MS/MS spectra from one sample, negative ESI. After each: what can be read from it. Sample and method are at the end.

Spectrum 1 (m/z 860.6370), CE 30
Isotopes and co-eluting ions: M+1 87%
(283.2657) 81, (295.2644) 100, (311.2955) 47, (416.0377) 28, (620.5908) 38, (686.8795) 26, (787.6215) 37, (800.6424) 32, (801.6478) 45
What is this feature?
A weak lead: PC 38:1, C46H90NO8P, [M+HCOO]-. Observed at 16.6 min.

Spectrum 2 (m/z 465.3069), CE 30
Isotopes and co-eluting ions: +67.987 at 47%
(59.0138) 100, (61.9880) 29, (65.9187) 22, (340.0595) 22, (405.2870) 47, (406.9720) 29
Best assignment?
Losses from the precursor: C2H4O2 to 405.2870. No confident formula. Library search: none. Observed at 16.6 min.

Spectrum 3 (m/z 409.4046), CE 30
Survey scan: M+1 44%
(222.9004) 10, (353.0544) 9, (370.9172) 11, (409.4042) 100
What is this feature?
The ion is C27H53O2-. This scan alone may not settle the call. Observed at 16.6 min.

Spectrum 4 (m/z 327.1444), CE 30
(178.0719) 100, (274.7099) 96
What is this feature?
Ion formula probably C16H23O7-. This scan alone may not settle the call. The spectrum may be mixed. Observed at 16.6 min.

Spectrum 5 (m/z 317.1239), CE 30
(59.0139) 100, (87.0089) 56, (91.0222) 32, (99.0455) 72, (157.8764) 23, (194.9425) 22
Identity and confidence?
The ion is C14H21O8-. This scan alone may not settle the call. The spectrum may be mixed. Observed at 16.6 min.

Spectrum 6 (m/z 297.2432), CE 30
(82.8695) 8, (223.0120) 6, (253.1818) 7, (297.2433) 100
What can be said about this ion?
Ion formula probably C18H33O3-. The spectrum may be mixed. Observed at 16.6 min.

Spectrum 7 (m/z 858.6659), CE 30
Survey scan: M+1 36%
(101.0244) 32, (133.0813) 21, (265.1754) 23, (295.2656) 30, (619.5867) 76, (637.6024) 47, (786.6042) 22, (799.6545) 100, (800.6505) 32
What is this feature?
The ion is C48H92NO11-. This scan alone may not settle the call. Observed at 16.6 min.

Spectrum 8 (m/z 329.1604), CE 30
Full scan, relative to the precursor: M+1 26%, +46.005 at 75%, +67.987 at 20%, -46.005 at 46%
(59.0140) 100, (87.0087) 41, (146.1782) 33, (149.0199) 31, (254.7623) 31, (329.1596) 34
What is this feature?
Ion formula probably C16H25O7-. Observed at 16.6 min.

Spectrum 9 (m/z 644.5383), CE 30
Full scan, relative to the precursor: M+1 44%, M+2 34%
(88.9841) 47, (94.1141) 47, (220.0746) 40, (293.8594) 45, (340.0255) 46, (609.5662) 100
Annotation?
The ion is C38H75ClNO4-. Another ion of the same compound would help confirm this. Much of the strong signal is not assigned to this ion. Observed at 16.6 min.

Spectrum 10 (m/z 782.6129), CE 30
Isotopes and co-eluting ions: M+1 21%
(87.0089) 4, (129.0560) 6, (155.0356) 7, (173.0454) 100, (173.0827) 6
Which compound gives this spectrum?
No confident formula. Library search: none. Observed at 16.6 min.

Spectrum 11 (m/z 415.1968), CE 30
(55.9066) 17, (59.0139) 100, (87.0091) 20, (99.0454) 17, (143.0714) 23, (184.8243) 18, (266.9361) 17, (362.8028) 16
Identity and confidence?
Ion formula probably C20H31O9-. The spectrum may be mixed. Observed at 16.6 min.

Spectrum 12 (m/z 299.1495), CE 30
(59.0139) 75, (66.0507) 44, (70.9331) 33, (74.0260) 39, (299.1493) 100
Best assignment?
Ion formula probably C15H23O6-. This scan alone may not settle the call. The spectrum may be mixed. Observed at 16.6 min.

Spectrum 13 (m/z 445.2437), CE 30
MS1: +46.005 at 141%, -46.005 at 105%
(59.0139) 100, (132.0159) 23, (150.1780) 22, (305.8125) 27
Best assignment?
Ion formula probably C22H37O9-. This scan alone may not settle the call. Observed at 16.6 min.

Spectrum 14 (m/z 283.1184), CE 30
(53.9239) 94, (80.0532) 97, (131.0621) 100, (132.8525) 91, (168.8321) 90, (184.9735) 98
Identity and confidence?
The ion is C14H19O6-. This scan alone may not settle the call. The spectrum may be mixed. Observed at 16.6 min.

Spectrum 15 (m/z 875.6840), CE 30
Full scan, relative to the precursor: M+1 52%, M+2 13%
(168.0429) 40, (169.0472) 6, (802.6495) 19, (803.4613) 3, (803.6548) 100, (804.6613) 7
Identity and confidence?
A weak lead: SM 41:1;O3, C46H93N2O7P, [M+CH3COO]-. Observed at 16.6 min.

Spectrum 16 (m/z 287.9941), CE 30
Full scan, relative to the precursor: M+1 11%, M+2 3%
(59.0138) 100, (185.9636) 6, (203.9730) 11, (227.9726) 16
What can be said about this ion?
Losses from the precursor: C2H4O2 to 227.9726. No confident formula. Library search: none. Observed at 16.6 min.

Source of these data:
MS platform: Thermo Orbitrap ID-X Tribrid
Run type: pooled QC
Method: negative mode lipidomics, C18
Sample: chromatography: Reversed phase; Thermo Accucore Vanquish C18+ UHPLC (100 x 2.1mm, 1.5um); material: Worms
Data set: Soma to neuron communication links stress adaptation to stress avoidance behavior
